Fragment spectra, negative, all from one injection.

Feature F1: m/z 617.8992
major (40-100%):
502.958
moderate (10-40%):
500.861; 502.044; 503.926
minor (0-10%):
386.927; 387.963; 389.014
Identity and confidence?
Likely inorganic or metal-containing ion. Retention 587 s. CE 35.

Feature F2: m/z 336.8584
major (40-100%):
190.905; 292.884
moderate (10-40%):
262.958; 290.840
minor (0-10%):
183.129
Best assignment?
Likely inorganic or metal-containing ion. Retention 543 s. CE 35.

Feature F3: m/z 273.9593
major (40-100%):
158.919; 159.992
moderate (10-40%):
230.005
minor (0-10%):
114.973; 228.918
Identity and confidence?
Likely inorganic or metal-containing ion. A better scan would help confirm this. Retention 592 s. CE 35.

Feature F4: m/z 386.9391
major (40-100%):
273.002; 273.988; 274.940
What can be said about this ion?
Likely inorganic or metal-containing ion. A better scan would help confirm this. Retention 586 s. CE 35.

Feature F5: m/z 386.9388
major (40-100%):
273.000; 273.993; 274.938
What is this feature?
Likely inorganic or metal-containing ion. A better scan would help confirm this. Retention 559 s. CE 35.

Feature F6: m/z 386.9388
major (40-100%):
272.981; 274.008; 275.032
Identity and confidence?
Likely inorganic or metal-containing ion. A better scan would help confirm this. Retention 563 s. CE 35.

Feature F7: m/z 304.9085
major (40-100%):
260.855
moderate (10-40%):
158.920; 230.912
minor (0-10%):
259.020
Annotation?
Likely inorganic or metal-containing ion. Retention 552 s. CE 35.

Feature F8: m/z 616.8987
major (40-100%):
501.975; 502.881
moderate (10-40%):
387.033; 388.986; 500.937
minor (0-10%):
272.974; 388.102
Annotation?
Likely inorganic or metal-containing ion. Retention 594 s. CE 35.

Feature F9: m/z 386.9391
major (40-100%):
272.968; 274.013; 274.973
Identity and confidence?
Likely inorganic or metal-containing ion. A better scan would help confirm this. Retention 584 s. CE 35.

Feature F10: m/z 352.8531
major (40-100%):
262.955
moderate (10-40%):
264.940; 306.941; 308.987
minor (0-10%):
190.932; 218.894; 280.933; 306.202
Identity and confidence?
Likely inorganic or metal-containing ion. Retention 546 s. CE 35.

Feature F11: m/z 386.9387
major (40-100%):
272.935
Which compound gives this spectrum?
Likely inorganic or metal-containing ion. A better scan would help confirm this. Retention 557 s. CE 35.

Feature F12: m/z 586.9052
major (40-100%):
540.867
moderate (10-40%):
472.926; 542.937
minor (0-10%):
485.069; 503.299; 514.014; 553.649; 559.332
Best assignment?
Likely inorganic or metal-containing ion. Retention 592 s. CE 35.

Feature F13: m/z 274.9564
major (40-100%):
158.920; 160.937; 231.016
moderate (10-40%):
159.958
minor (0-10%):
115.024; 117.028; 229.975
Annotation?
Likely inorganic or metal-containing ion. A better scan would help confirm this. Retention 585 s. CE 35.

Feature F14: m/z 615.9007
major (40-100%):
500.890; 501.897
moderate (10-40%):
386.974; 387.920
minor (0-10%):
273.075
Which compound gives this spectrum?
Likely inorganic or metal-containing ion. Retention 572 s. CE 35.

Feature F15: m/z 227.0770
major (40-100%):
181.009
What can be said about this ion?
Ion formula probably C7H15O8-. A better scan would help confirm this. Some main peaks are unassigned, so the spectrum may be mixed. Retention 539 s. CE 35.

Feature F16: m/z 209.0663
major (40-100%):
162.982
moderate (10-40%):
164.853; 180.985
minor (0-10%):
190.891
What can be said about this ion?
Ion formula probably C7H13O7-. A better scan would help confirm this. Some main peaks are unassigned, so the spectrum may be mixed. Retention 553 s. CE 35.

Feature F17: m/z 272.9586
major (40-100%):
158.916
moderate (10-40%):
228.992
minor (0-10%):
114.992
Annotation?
Likely inorganic or metal-containing ion. A better scan would help confirm this. Retention 557 s. CE 35.

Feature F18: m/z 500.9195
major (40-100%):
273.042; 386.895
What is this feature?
Likely inorganic or metal-containing ion. A better scan would help confirm this. Retention 583 s. CE 35.

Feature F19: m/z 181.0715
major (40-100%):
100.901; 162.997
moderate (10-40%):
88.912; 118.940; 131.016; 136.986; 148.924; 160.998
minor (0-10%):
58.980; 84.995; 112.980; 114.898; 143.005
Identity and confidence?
Ion formula probably C6H13O6-. Some main peaks are unassigned, so the spectrum may be mixed. Retention 533 s. CE 35.

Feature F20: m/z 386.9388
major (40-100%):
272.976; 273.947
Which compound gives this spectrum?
Likely inorganic or metal-containing ion. Retention 561 s. CE 35.

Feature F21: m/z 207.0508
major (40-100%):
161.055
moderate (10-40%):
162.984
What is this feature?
The ion is C7H11O7-. Another ion of the same compound would help confirm this. Some main peaks are unassigned, so the spectrum may be mixed. Retention 533 s. CE 35.

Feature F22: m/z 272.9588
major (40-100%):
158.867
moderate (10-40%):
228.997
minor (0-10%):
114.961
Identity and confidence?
Likely inorganic or metal-containing ion. Retention 582 s. CE 35.

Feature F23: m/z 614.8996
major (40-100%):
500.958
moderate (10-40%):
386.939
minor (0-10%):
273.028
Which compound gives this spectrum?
Likely inorganic or metal-containing ion. Retention 572 s. CE 35.

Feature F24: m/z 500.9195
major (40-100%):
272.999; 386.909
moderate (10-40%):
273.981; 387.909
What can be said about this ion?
Likely inorganic or metal-containing ion. Retention 584 s. CE 35.

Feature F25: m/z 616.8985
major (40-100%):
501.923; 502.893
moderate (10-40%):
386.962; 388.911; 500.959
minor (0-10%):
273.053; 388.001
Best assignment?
Likely inorganic or metal-containing ion. Retention 571 s. CE 35.

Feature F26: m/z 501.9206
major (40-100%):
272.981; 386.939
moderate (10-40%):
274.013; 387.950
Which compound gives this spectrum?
Likely inorganic or metal-containing ion. Retention 586 s. CE 35.

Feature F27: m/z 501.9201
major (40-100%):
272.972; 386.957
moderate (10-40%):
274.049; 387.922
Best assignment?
Likely inorganic or metal-containing ion. Retention 560 s. CE 35.

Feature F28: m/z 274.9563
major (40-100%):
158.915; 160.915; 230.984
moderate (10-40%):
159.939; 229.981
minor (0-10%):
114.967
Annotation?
Likely inorganic or metal-containing ion. Retention 562 s. CE 35.

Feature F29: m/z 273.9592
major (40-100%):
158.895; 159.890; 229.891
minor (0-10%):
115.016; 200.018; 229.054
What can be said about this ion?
Likely inorganic or metal-containing ion. Retention 567 s. CE 35.

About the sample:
Listed for the study as a whole: Petroselinum crispum, blank sample
MS platform: LTQ-FT (Thermo Fisher Scientific)
Run details: cultivar: Paramount; tissue: root; organism: Petroselinum crispum
Data set: LC-MS analysis of parsley
